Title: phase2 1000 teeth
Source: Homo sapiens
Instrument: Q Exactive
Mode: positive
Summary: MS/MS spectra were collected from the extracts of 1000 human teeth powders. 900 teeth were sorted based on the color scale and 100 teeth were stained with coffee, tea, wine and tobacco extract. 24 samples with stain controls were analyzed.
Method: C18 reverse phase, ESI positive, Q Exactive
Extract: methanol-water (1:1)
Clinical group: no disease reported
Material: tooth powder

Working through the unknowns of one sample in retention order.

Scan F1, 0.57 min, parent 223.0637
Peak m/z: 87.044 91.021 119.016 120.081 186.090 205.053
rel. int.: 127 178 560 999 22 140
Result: Mass differences fit H2O to 205.053, C5H8O4 to 91.021. Low-mass fragments fit 120.081 C8H10N+, 87.044 C4H7O2+. Possible markers: 120.081 (phenylalanine immonium).

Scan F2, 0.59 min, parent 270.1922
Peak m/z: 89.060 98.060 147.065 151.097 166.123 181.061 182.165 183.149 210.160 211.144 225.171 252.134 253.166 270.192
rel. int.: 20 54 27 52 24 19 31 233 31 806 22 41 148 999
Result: [M+H]+ of C12H23N5O2; a weak lead is cyclo(L-Leu-Arg), CC(C)CC1NC(=O)C(CCCNC(=N)N)NC1=O or something close to it. Likely class: Carboxylic acids and derivatives. (p = 0.51).
Possible structures for C12H23N5O2 [M+H]+ (probability): cyclo(L-Leu-Arg), CC(C)CC1NC(=O)C(CCCNC(=N)N)NC1=O (42%); CCC(C)C1NC(=O)C(CCCNC(=N)N)NC1=O (in silico) (8%); not listed (50%)
Peak formulas, by exact mass: m/z 98.060 C5H8NO+; m/z 183.149 C10H19N2O+ (C2H5N3O lost); m/z 211.144 C11H19N2O2+ (CH5N3 lost); m/z 253.166 C12H21N4O2+ (NH3 lost); m/z 270.192 C12H24N5O2+ (precursor)

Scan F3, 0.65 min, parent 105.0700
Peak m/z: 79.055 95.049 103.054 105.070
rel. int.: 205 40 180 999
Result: Ion formula C8H9+; adduct and structure open.

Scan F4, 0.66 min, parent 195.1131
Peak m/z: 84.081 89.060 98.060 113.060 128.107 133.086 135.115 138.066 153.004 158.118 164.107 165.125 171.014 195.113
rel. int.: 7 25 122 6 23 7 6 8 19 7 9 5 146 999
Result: Tentative composition C10H15N2O2+. (p = 0.71).
Peak formulas, by exact mass: m/z 84.081 C5H10N+; m/z 98.060 C5H8NO+ (C5H7NO lost); m/z 113.060 C6H9O2+ (C4H6N2 lost); m/z 128.107 C7H14NO+ (C3HNO lost); m/z 195.113 C10H15N2O2+ (precursor)

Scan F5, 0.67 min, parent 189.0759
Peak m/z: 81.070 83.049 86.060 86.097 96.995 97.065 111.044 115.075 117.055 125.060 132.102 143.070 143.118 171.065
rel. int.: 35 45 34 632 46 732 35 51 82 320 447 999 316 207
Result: Mass differences fit H2O to 171.065, CH2O2 to 143.070, CH2O2 + H2O to 125.060. Low-mass fragments fit 143.070 C7H11O3+, 125.060 C7H9O2+, 117.055 C5H9O3+, 115.075 C6H11O2+, 97.065 C6H9O+.

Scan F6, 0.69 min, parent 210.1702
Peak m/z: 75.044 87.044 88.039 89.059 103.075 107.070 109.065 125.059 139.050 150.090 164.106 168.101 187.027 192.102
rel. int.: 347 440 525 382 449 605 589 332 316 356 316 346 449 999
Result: Ion formula C9H24NO4+; adduct and structure open. This scan alone may not settle the call.

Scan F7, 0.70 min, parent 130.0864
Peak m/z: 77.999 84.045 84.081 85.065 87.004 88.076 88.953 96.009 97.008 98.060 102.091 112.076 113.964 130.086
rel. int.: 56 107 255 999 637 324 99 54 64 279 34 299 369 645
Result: Ion C6H12NO2+, likely [M+H]+ of C6H11NO2; structure open. (p = 0.73).
Peak formulas, by exact mass: m/z 84.045 C4H6NO+ (C2H6O lost); m/z 84.081 C5H10N+ (CH2O2 lost); m/z 85.065 C5H9O+ (CH3NO lost); m/z 88.076 C4H10NO+ (C2H2O lost); m/z 98.060 C5H8NO+ (CH4O lost); m/z 112.076 C6H10NO+ (H2O lost); m/z 130.086 C6H12NO2+ (precursor)

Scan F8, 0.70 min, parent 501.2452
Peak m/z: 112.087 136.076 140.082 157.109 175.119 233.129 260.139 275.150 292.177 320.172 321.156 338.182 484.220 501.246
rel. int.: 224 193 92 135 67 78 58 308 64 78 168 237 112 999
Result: [M+H]+ of C24H32N6O6; probably Arg-Tyr-Tyr, NC(N)=NCCCC(N)C(=O)NC(Cc1ccc(O)cc1)C(=O)NC(Cc1ccc(O)cc1)C(=O)O or a near isomer. (p = 0.73).
Possible structures for C24H32N6O6 [M+H]+ (probability): Arg-Tyr-Tyr, NC(N)=NCCCC(N)C(=O)NC(Cc1ccc(O)cc1)C(=O)NC(Cc1ccc(O)cc1)C(=O)O (73%); Tyr-Arg-Tyr, NC(N)=NCCCC(NC(=O)C(N)Cc1ccc(O)cc1)C(=O)NC(Cc1ccc(O)cc1)C(=O)O (5%); not listed (22%)
Peak formulas, by exact mass: m/z 112.087 C5H10N3+; m/z 136.076 C8H10NO+; m/z 140.082 C6H10N3O+; m/z 157.109 C6H13N4O+; m/z 175.119 C6H15N4O2+; m/z 233.129 C13H17N2O2+; m/z 260.139 C14H18N3O2+; m/z 320.172 C15H22N5O3+; m/z 321.156 C15H21N4O4+; m/z 338.182 C15H24N5O4+; m/z 484.220 C24H30N5O6+ (NH3 lost); m/z 501.246 C24H33N6O6+ (precursor)

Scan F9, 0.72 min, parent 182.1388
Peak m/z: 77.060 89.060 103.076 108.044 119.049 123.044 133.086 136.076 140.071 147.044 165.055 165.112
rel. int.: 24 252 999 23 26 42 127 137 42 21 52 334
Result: Likely Triethylene glycol monomethyl ether, COCCOCCOCCO (C7H16O4, [M+NH4]+). (p = 0.80).
Possible structures for C7H16O4 [M+NH4]+ (probability): Triethylene glycol monomethyl ether, COCCOCCOCCO (80%); not listed (20%)
Peak formulas, by exact mass: m/z 89.060 C4H9O2+ (C3H11NO2 lost); m/z 103.076 C5H11O2+ (C2H9NO2 lost); m/z 133.086 C6H13O3+ (CH7NO lost); m/z 165.112 C7H17O4+ (NH3 lost)

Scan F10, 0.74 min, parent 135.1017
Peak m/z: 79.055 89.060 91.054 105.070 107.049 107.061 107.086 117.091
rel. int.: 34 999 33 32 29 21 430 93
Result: [M+H]+ of C6H14O3; best candidate, uncertain: 2-(2-Ethoxyethoxy)ethanol, CCOCCOCCO. (p = 0.69).
Possible structures for C6H14O3 [M+H]+ (probability): 2-(2-Ethoxyethoxy)ethanol, CCOCCOCCO (69%); not listed (31%)
Peak formulas, by exact mass: m/z 89.060 C4H9O2+ (C2H6O lost); m/z 117.091 C6H13O2+ (H2O lost)

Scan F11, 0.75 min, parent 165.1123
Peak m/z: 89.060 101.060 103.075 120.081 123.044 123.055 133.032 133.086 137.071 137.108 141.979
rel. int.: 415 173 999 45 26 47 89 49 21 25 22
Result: Likely Triethylene glycol monomethyl ether, COCCOCCOCCO (C7H16O4, [M+H]+). (p = 0.85).
Possible structures for C7H16O4 [M+H]+ (probability): Triethylene glycol monomethyl ether, COCCOCCOCCO (85%); not listed (15%)
Peak formulas, by exact mass: m/z 89.060 C4H9O2+ (C3H8O2 lost); m/z 101.060 C5H9O2+ (C2H8O2 lost); m/z 103.075 C5H11O2+ (C2H6O2 lost); m/z 133.086 C6H13O3+ (CH4O lost)

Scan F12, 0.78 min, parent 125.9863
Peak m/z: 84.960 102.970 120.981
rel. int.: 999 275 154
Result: Reads as calcium adduct ion (CaC3H4NO2+). (p = 0.65)

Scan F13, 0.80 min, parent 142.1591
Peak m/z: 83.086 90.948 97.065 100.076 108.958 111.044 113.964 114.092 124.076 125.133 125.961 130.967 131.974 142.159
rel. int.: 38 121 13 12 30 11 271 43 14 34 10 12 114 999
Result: Reads as inorganic or metal-containing ion. (p = 0.80)

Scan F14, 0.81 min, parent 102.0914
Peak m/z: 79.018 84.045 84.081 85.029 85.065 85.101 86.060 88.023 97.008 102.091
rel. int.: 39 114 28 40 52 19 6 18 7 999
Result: Ion formula C5H12NO+; adduct and structure open.

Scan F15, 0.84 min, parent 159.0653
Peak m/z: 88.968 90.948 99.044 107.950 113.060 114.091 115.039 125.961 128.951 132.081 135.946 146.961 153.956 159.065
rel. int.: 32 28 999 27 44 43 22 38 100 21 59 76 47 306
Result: Tentative composition C7H11O4+. (p = 0.53).
Peak formulas, by exact mass: m/z 99.044 C5H7O2+ (C2H4O2 lost); m/z 113.060 C6H9O2+ (CH2O2 lost); m/z 159.065 C7H11O4+ (precursor)

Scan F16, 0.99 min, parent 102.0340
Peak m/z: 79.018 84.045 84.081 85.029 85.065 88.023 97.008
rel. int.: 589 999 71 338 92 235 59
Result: No confident match or formula.

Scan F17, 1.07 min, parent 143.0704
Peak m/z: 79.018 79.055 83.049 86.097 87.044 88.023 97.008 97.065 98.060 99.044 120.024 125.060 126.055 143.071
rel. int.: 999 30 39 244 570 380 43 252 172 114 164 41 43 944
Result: Mass differences fit CH2O2 to 97.065. Low-mass fragments fit 99.044 C5H7O2+, 98.060 C5H8NO+, 97.065 C6H9O+, 87.044 C4H7O2+.

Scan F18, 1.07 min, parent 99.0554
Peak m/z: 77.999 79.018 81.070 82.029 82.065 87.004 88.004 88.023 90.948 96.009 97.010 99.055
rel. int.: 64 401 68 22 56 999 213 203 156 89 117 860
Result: Ion formula C4H7N2O+; adduct and structure open. This scan alone may not settle the call. Much of the strong signal is not assigned to this ion.

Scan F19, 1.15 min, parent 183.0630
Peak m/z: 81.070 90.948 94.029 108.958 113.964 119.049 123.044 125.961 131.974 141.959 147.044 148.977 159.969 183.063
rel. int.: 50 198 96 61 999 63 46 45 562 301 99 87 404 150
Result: Tentative composition C7H12NaO4+. Much of the strong signal is not assigned to this ion.

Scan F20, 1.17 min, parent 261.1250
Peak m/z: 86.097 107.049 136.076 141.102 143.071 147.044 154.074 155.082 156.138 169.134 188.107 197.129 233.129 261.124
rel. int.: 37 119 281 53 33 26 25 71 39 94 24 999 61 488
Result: Ion C14H17N2O3+, likely [M+H]+ of C14H16N2O3; structure open.

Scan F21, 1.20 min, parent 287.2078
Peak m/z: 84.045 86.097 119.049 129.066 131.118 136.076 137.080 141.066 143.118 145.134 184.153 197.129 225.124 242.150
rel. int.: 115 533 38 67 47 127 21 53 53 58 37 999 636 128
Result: Formula candidates: C13H27N4O3+, score 0.19. Mass differences fit C2H7N to 242.150. Low-mass fragments fit 145.134 C7H17N2O+, 143.118 C7H15N2O+, 141.066 C6H9N2O2+, 136.076 C8H10NO+, 129.066 C5H9N2O2+, 86.097 C5H12N+, 84.045 C4H6NO+. Possible markers: 86.097 (leucine or isoleucine immonium).

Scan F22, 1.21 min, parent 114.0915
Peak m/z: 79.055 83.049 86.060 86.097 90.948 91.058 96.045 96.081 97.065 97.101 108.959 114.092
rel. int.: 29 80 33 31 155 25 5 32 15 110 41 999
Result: Ion formula C6H12NO+; adduct and structure open.

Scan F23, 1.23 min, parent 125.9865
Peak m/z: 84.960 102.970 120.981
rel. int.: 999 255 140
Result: Reads as calcium adduct ion (CaC3H4NO2+). (p = 0.65)

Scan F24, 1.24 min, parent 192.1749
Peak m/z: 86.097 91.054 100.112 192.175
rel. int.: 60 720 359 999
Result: [M]+ of C13H22N; a weak lead is Benzyl-triethylammonium, CC[N+](CC)(CC)Cc1ccccc1 or something close to it. (p = 0.68).
Possible structures for C13H22N [M]+ (probability): Benzyl-triethylammonium, CC[N+](CC)(CC)Cc1ccccc1 (47%); not listed (53%)
Peak formulas, by exact mass: m/z 86.097 C5H12N+; m/z 91.054 C7H7+; m/z 100.112 C6H14N+ (C7H8 lost); m/z 192.175 C13H22N+ (precursor)

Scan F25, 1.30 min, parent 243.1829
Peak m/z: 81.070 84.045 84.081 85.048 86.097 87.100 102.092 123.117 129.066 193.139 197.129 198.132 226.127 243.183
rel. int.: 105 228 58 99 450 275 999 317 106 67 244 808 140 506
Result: Low-mass fragments fit 129.066 C5H9N2O2+, 123.117 C9H15+, 102.092 C5H12NO+, 86.097 C5H12N+, 84.081 C5H10N+, 84.045 C4H6NO+, 81.070 C6H9+. Possible markers: 86.097 (leucine or isoleucine immonium), 84.045 (glutamate or glutamine fragment).

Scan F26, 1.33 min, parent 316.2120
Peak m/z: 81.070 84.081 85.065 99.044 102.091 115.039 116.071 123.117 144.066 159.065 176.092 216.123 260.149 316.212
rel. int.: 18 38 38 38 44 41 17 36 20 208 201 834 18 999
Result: [M+H]+ of C16H29NO5; best candidate, uncertain: COC(=O)CCC(=O)OCCN1C(C)(C)CC(O)CC1(C)C. (p = 0.66).
Possible structures for C16H29NO5 [M+H]+ (probability): COC(=O)CCC(=O)OCCN1C(C)(C)CC(O)CC1(C)C (66%); C=C(CC(=O)OC)OOCCN1C(C)(C)CC(O)CC1(C)C (6%); COC(=O)CCC(=O)OCCN1C(C)(C)CCC(O)C1(C)C (3%); not listed (25%)
Peak formulas, by exact mass: m/z 84.081 C5H10N+; m/z 85.065 C5H9O+; m/z 99.044 C5H7O2+; m/z 102.091 C5H12NO+; m/z 115.039 C5H7O3+; m/z 123.117 C9H15+; m/z 159.065 C7H11O4+; m/z 176.092 C7H14NO4+; m/z 216.123 C10H18NO4+; m/z 316.212 C16H30NO5+ (precursor)

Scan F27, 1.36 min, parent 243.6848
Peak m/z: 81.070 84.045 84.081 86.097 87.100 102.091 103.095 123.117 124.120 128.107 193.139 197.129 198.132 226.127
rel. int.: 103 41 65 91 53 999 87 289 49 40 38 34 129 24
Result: No annotation.

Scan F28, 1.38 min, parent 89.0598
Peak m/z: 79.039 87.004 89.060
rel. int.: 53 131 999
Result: Ion formula C4H9O2+; adduct and structure open. This scan alone may not settle the call.

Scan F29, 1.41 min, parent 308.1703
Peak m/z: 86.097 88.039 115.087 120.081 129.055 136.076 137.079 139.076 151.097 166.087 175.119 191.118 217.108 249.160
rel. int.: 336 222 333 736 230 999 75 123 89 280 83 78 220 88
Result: Tentative composition C13H26NO7+. This scan alone may not settle the call. (p = 0.74).
Peak formulas, by exact mass: m/z 86.097 C5H12N+; m/z 88.039 C3H6NO2+; m/z 120.081 C8H10N+; m/z 129.055 C6H9O3+; m/z 136.076 C8H10NO+; m/z 139.076 C8H11O2+; m/z 151.097 C6H15O4+; m/z 166.087 C9H12NO2+; m/z 217.108 C10H17O5+ (C3H9NO2 lost)
